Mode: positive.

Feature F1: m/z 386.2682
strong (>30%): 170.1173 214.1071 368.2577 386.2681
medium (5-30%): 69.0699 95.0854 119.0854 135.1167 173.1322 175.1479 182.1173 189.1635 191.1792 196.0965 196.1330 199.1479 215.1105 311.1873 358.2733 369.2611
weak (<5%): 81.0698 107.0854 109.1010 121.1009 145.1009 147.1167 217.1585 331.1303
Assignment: Ion C24H36NO3+, likely [M+H]+ of C24H35NO3; structure open. Confidence 0.92. RT = 8.6 min.
Peak assignments: 69.0699 C5H9+ | 95.0854 C7H11+ | 109.1010 C8H13+ | 119.0854 C9H11+ | 135.1167 C10H15+ | 147.1167 C11H15+ | 170.1173 C9H16NO2+ | 173.1322 C13H17+ | 175.1479 C13H19+ | 182.1173 C10H16NO2+ | 189.1635 C14H21+ | 191.1792 C14H23+ | 196.0965 C10H14NO3+ | 196.1330 C11H18NO2+ | 199.1479 C15H19+ | 358.2733 C23H36NO2+ loss of CO | 368.2577 C24H34NO2+ loss of H2O | 386.2681 C24H36NO3+ precursor

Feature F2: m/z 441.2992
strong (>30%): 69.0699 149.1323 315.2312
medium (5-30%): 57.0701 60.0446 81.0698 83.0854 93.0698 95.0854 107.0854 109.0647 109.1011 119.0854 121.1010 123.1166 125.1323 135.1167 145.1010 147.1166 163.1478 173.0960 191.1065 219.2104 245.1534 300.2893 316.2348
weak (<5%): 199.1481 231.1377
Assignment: Ion C28H41O4+, likely [M+H]+ of C28H40O4; structure open. Confidence 0.86. RT = 8.4 min.
Peak assignments: 57.0701 C4H9+ | 69.0699 C5H9+ | 81.0698 C6H9+ | 83.0854 C6H11+ | 93.0698 C7H9+ | 95.0854 C7H11+ | 107.0854 C8H11+ | 109.0647 C7H9O+ | 109.1011 C8H13+ | 119.0854 C9H11+ | 125.1323 C9H17+ | 135.1167 C10H15+ | 145.1010 C11H13+ | 147.1166 C11H15+ | 149.1323 C11H17+ | 163.1478 C12H19+ | 173.0960 C12H13O+ | 191.1065 C12H15O2+ | 199.1481 C15H19+ | 219.2104 C16H27+ | 231.1377 C15H19O2+ | 245.1534 C16H21O2+ | 315.2312 C21H31O2+
Structure candidates for C28H40O4 [M+H]+, most likely first: Jiangxienone, CC(C)C(C)C=CC(C)C1CCC2C(=CC(=O)OC3(C)CCC=CC3=O)C(=O)CCC21C 0.17 | something else 0.83

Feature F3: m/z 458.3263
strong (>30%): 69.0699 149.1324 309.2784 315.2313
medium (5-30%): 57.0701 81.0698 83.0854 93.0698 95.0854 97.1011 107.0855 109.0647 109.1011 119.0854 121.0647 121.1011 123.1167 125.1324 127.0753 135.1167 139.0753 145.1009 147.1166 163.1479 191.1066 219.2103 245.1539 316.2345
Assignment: Tentatively Jiangxienone, CC(C)C(C)C=CC(C)C1CCC2C(=CC(=O)OC3(C)CCC=CC3=O)C(=O)CCC21C (C28H40O4, [M+NH4]+). Confidence 0.59. RT = 8.5 min.
Peak assignments: 57.0701 C4H9+ | 69.0699 C5H9+ | 81.0698 C6H9+ | 83.0854 C6H11+ | 93.0698 C7H9+ | 95.0854 C7H11+ | 97.1011 C7H13+ | 107.0855 C8H11+ | 109.0647 C7H9O+ | 109.1011 C8H13+ | 119.0854 C9H11+ | 121.0647 C8H9O+ | 125.1324 C9H17+ | 127.0753 C7H11O2+ | 135.1167 C10H15+ | 139.0753 C8H11O2+ | 145.1009 C11H13+ | 147.1166 C11H15+ | 149.1324 C11H17+ | 163.1479 C12H19+ | 191.1066 C12H15O2+ | 219.2103 C16H27+ | 245.1539 C16H21O2+ | 309.2784 C20H37O2+ | 315.2313 C21H31O2+
Structure candidates for C28H40O4 [M+NH4]+, most likely first: Jiangxienone, CC(C)C(C)C=CC(C)C1CCC2C(=CC(=O)OC3(C)CCC=CC3=O)C(=O)CCC21C 0.59 | something else 0.41

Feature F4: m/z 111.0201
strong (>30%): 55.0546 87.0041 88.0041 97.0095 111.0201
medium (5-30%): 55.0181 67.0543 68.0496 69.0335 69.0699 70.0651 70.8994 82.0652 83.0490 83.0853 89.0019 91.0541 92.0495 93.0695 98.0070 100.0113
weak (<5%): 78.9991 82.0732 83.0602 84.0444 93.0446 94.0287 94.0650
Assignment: Small ions: 55.0181 C3H3O+. RT = 8.5 min

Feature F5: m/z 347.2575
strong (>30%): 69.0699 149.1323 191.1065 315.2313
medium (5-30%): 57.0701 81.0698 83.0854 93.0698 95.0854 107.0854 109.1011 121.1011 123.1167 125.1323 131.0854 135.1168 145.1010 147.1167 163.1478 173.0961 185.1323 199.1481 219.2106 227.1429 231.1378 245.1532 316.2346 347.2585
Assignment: Ion C22H35O3+, likely [M+H]+ of C22H34O3; structure open. Confidence 0.82. RT = 8.5 min.
Peak assignments: 57.0701 C4H9+ | 69.0699 C5H9+ | 81.0698 C6H9+ | 83.0854 C6H11+ | 93.0698 C7H9+ | 95.0854 C7H11+ | 107.0854 C8H11+ | 109.1011 C8H13+ | 125.1323 C9H17+ | 131.0854 C10H11+ | 135.1168 C10H15+ | 145.1010 C11H13+ | 147.1167 C11H15+ | 149.1323 C11H17+ | 163.1478 C12H19+ | 173.0961 C12H13O+ | 185.1323 C14H17+ | 191.1065 C12H15O2+ | 199.1481 C15H19+ | 219.2106 C16H27+ | 231.1378 C15H19O2+ | 245.1532 C16H21O2+ | 315.2313 C21H31O2+ loss of CH4O | 347.2585 C22H35O3+ precursor
Structure candidates for C22H34O3 [M+H]+, most likely first: Volemolide, COC12CCC3(C)C(CCC3C(C)C=CC(C)C(C)C)C1=CC(=O)O2 0.43 | COC(=O)C1=CC(=O)CCC2(C)C1CCC2C(C)C=CC(C)C(C)C 0.06 | Demethylincisterol A5, CC(=CC(C)C1CCC2C3=CC(=O)OC3(O)CCC21C)C(C)C(C)C 0.04 | something else 0.47

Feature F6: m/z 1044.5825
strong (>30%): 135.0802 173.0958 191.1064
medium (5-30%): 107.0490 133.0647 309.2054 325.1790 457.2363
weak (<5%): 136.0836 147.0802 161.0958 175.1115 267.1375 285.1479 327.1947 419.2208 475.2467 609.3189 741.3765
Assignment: Ion C63H82NO12+, likely [M+NH4]+ of C63H78O12; structure open. Confidence 0.77. RT = 8.5 min.
Peak assignments: 107.0490 C7H7O+ | 133.0647 C9H9O+ | 135.0802 C9H11O+ | 147.0802 C10H11O+ | 173.0958 C12H13O+ | 191.1064 C12H15O2+ | 309.2054 C18H29O4+ | 325.1790 C21H25O3+ | 327.1947 C21H27O3+ | 457.2363 C30H33O4+ | 609.3189 C39H45O6+

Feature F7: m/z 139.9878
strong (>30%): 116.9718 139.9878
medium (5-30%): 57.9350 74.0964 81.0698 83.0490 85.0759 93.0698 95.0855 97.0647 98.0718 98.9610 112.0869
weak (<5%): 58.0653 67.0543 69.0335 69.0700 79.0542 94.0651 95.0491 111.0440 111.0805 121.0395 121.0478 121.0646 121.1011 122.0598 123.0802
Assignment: Unknown. RT = 8.5 min

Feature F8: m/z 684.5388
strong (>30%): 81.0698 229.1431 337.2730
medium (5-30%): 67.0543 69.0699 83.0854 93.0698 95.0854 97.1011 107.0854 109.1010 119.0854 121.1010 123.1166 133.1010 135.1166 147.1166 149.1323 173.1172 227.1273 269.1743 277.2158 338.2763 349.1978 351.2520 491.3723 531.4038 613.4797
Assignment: Tentative composition C39H74NO8+. This scan alone may not settle the call. Confidence 0.73. RT = 8.6 min.
Peak assignments: 67.0543 C5H7+ | 69.0699 C5H9+ | 81.0698 C6H9+ | 83.0854 C6H11+ | 93.0698 C7H9+ | 95.0854 C7H11+ | 97.1011 C7H13+ | 107.0854 C8H11+ | 109.1010 C8H13+ | 119.0854 C9H11+ | 133.1010 C10H13+ | 135.1166 C10H15+ | 147.1166 C11H15+ | 149.1323 C11H17+ | 173.1172 C9H17O3+ | 227.1273 C12H19O4+ | 229.1431 C12H21O4+ | 269.1743 C15H25O4+ | 277.2158 C18H29O2+ | 337.2730 C21H37O3+ | 351.2520 C21H35O4+

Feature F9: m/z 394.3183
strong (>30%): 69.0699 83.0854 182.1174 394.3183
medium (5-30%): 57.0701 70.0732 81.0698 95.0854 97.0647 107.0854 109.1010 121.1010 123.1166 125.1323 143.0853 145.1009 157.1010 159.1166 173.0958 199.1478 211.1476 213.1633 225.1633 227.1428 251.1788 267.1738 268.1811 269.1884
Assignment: Small ions: 159.1166 C12H15+, 157.1010 C12H13+, 145.1009 C11H13+, 143.0853 C11H11+, 125.1323 C9H17+, 109.1010 C8H13+, 107.0854 C8H11+, 97.0647 C6H9O+, 95.0854 C7H11+, 83.0854 C6H11+, 81.0698 C6H9+, 69.0699 C5H9+, 57.0701 C4H9+. RT = 8.6 min

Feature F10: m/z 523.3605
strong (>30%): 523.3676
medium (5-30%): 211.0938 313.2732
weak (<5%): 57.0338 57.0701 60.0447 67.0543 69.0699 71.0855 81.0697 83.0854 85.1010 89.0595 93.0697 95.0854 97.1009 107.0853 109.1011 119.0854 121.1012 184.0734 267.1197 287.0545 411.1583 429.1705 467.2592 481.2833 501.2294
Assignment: Small ions: 109.1011 C8H13+, 107.0853 C8H11+, 97.1009 C7H13+, 95.0854 C7H11+, 93.0697 C7H9+, 89.0595 C4H9O2+, 85.1010 C6H13+, 83.0854 C6H11+, 81.0697 C6H9+, 71.0855 C5H11+, 69.0699 C5H9+, 67.0543 C5H7+, 60.0447 C2H6NO+, 57.0701 C4H9+. Formula candidates: C28H52NaO7+ 0.11. RT = 8.6 min

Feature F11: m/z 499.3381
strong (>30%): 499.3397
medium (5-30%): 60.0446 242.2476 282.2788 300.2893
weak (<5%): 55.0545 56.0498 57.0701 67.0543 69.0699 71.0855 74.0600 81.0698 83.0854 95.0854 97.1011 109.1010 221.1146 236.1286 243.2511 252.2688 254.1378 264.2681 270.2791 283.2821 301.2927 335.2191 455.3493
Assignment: Tentative composition C29H48NaO5+. This scan alone may not settle the call. RT = 8.4 min

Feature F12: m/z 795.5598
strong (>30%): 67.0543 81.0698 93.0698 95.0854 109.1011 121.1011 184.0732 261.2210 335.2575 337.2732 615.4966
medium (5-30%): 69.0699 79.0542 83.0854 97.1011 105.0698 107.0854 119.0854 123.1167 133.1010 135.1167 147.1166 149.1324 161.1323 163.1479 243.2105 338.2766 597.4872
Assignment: Mass differences fit C6H12O6 to 615.4966. Small ions: 163.1479 C12H19+, 161.1323 C12H17+, 149.1324 C11H17+, 147.1166 C11H15+, 135.1167 C10H15+, 133.1010 C10H13+, 119.0854 C9H11+, 109.1011 C8H13+, 107.0854 C8H11+, 105.0698 C8H9+, 97.1011 C7H13+, 95.0854 C7H11+, 93.0698 C7H9+, 83.0854 C6H11+, 81.0698 C6H9+, 79.0542 C6H7+, 69.0699 C5H9+, 67.0543 C5H7+. RT = 8.4 min

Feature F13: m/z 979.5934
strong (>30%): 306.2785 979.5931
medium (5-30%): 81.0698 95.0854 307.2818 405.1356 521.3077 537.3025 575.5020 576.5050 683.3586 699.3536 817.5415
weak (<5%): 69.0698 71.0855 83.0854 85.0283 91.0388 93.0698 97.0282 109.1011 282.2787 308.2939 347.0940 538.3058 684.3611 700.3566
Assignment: Small ions: 109.1011 C8H13+, 95.0854 C7H11+, 81.0698 C6H9+. RT = 8.6 min

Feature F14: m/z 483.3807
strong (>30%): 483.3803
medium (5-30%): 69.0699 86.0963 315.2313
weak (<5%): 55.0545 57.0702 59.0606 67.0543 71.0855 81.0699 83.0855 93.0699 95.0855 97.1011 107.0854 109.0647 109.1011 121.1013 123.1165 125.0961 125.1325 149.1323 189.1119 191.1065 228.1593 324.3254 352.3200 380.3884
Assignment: Small ions: 149.1323 C11H17+, 125.1325 C9H17+, 125.0961 C8H13O+, 109.1011 C8H13+, 109.0647 C7H9O+, 107.0854 C8H11+, 97.1011 C7H13+, 95.0855 C7H11+, 93.0699 C7H9+, 86.0963 C5H12N+, 83.0855 C6H11+, 81.0699 C6H9+, 71.0855 C5H11+, 69.0699 C5H9+, 67.0543 C5H7+, 59.0606 C2H7N2+, 57.0702 C4H9+, 55.0545 C4H7+. Commonly read as 86.0963 (leucine or isoleucine immonium), though other structures fit. RT = 8.5 min

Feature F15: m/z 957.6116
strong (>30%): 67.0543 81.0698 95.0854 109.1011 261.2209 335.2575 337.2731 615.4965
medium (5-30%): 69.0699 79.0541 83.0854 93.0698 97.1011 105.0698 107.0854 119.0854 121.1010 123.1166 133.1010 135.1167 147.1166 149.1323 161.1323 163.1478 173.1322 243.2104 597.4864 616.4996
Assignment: Small ions: 173.1322 C13H17+, 163.1478 C12H19+, 161.1323 C12H17+, 149.1323 C11H17+, 147.1166 C11H15+, 135.1167 C10H15+, 133.1010 C10H13+, 119.0854 C9H11+, 109.1011 C8H13+, 107.0854 C8H11+, 105.0698 C8H9+, 97.1011 C7H13+, 95.0854 C7H11+, 93.0698 C7H9+, 83.0854 C6H11+, 81.0698 C6H9+, 79.0541 C6H7+, 69.0699 C5H9+, 67.0543 C5H7+. RT = 8.4 min

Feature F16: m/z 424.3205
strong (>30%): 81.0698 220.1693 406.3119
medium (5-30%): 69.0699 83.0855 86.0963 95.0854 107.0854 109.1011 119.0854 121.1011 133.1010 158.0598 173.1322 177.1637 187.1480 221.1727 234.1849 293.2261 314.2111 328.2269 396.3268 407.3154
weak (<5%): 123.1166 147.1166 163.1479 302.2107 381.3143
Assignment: Small ions: 173.1322 C13H17+, 133.1010 C10H13+, 119.0854 C9H11+, 109.1011 C8H13+, 107.0854 C8H11+, 95.0854 C7H11+, 86.0963 C5H12N+, 83.0855 C6H11+, 81.0698 C6H9+, 69.0699 C5H9+. RT = 8.5 min

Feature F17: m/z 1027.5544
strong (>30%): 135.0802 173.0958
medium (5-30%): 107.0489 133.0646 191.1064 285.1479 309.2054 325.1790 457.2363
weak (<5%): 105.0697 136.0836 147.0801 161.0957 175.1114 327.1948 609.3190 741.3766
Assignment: Tentative composition C63H79O12+. Confidence 0.52. RT = 8.5 min.
Peak assignments: 105.0697 C8H9+ | 107.0489 C7H7O+ | 133.0646 C9H9O+ | 135.0802 C9H11O+ | 147.0801 C10H11O+ | 173.0958 C12H13O+ | 191.1064 C12H15O2+ | 285.1479 C18H21O3+ | 309.2054 C18H29O4+ | 325.1790 C21H25O3+ | 457.2363 C30H33O4+ | 609.3190 C39H45O6+

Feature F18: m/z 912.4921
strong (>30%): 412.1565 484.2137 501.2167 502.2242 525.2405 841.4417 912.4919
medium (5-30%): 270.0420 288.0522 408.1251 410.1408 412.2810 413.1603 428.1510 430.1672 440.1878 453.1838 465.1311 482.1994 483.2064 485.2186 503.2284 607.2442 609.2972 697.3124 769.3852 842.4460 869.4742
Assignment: No annotation. RT = 8.5 min

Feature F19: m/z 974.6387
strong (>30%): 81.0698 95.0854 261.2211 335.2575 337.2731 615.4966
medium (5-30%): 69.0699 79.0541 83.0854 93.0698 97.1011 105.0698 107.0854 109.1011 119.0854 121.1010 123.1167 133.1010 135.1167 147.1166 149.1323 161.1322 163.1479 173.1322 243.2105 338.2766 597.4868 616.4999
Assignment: Small ions: 173.1322 C13H17+, 163.1479 C12H19+, 161.1322 C12H17+, 149.1323 C11H17+, 147.1166 C11H15+, 135.1167 C10H15+, 133.1010 C10H13+, 119.0854 C9H11+, 109.1011 C8H13+, 107.0854 C8H11+, 105.0698 C8H9+, 97.1011 C7H13+, 95.0854 C7H11+, 93.0698 C7H9+, 83.0854 C6H11+, 81.0698 C6H9+, 79.0541 C6H7+, 69.0699 C5H9+. RT = 8.4 min

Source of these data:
Source: Alternaria
Acquired on: Q Exactive
Preparation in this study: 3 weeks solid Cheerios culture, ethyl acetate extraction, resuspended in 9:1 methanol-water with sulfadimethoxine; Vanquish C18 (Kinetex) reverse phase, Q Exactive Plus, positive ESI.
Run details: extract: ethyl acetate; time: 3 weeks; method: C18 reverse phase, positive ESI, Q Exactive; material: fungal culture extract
Dataset: Chemical and Genetic Fungal Diversity
